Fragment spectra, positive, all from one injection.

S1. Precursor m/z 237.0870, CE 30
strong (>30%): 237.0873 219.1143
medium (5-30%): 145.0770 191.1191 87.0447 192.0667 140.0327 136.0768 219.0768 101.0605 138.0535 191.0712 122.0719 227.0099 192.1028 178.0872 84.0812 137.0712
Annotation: Ion formula probably C11H13N2O4+. This scan alone may not settle the call. (p = 0.75).
Peaks:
- 84.0812 C5H10N+
- 87.0447 C4H7O2+
- 101.0605 C5H9O2+
- 136.0768 C8H10NO+
- 137.0712 C7H9N2O+
- 145.0770 C9H9N2+ (C2H4O4 lost)
- 178.0872 C10H12NO2+ (CHNO2 lost)
- 192.0667 C10H10NO3+ (CH3NO lost)
- 219.0768 C11H11N2O3+ (H2O lost)
- 237.0873 precursor

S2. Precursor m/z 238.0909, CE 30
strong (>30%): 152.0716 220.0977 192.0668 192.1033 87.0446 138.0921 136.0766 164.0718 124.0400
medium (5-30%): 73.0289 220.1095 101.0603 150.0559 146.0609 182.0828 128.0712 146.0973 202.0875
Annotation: Ion formula probably C11H13N2O4+. The selected precursor is its M+1 isotope peak. (p = 0.81).

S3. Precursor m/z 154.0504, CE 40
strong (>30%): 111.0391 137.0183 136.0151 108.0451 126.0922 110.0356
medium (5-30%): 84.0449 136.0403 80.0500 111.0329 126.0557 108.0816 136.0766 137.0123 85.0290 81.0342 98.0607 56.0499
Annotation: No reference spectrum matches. No formula scored well. Precursor loses H2O to 136.0403, CO to 126.0557, CH2O2 to 108.0451, C2H2O3 to 80.0500. By mass alone: 126.0557 C6H8NO2+, 110.0356 C4H4N3O+, 108.0451 C6H6NO+, 98.0607 C5H8NO+, 85.0290 C4H5O2+, 84.0449 C4H6NO+, 81.0342 C5H5O+, 80.0500 C5H6N+, 56.0499 C3H6N+.

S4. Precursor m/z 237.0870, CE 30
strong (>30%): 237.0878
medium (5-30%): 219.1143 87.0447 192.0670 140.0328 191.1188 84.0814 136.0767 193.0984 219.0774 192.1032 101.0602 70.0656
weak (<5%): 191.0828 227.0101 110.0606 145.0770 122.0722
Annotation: Ion formula probably C11H13N2O4+. This scan alone may not settle the call. (p = 0.86).
Peaks:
- 70.0656 C4H8N+
- 84.0814 C5H10N+
- 87.0447 C4H7O2+
- 101.0602 C5H9O2+
- 110.0606 C6H8NO+
- 136.0767 C8H10NO+
- 145.0770 C9H9N2+ (C2H4O4 lost)
- 191.0828 C10H11N2O2+ (CH2O2 lost)
- 192.0670 C10H10NO3+ (CH3NO lost)
- 193.0984 C10H13N2O2+ (CO2 lost)
- 219.0774 C11H11N2O3+ (H2O lost)
- 237.0878 precursor

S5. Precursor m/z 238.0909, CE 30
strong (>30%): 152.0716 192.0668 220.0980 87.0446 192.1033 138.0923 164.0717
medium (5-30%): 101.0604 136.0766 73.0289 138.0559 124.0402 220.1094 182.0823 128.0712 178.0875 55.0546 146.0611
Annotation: Ion formula probably C11H13N2O4+. The selected precursor is its M+1 isotope peak. (p = 0.79).

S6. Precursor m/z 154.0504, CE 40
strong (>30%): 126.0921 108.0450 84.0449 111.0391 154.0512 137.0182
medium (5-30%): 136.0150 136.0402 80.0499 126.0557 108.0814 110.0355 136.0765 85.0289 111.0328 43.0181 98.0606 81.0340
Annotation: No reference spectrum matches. No formula scored well. Precursor loses H2O to 136.0402, CO to 126.0557, CH2O2 to 108.0450, C2H2O3 to 80.0499. By mass alone: 126.0557 C6H8NO2+, 110.0355 C4H4N3O+, 108.0450 C6H6NO+, 98.0606 C5H8NO+, 85.0289 C4H5O2+, 84.0449 C4H6NO+, 81.0340 C5H5O+, 80.0499 C5H6N+, 43.0181 C2H3O+.

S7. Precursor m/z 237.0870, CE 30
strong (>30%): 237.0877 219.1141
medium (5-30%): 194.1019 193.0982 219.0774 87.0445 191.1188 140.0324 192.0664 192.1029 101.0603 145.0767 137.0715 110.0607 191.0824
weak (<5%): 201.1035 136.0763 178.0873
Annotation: Ion formula probably C11H13N2O4+. This scan alone may not settle the call.

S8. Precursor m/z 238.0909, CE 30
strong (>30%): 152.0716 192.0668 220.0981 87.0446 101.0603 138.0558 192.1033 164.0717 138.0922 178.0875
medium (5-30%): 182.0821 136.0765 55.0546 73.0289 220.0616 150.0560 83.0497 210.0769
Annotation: Ion formula probably C11H13N2O4+. The selected precursor is its M+1 isotope peak. (p = 0.73).

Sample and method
Instrument: Thermo Orbitrap Exploris 480
Extract: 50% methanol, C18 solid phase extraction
Clinical group: ME/CFS patient
Material: feces
Sample: sample source: Fecal sample; condition: MECFS; chromatography: Reversed phase; CORTECS UPLC T3 (50 x 2.1mm, 1.6um)
Title: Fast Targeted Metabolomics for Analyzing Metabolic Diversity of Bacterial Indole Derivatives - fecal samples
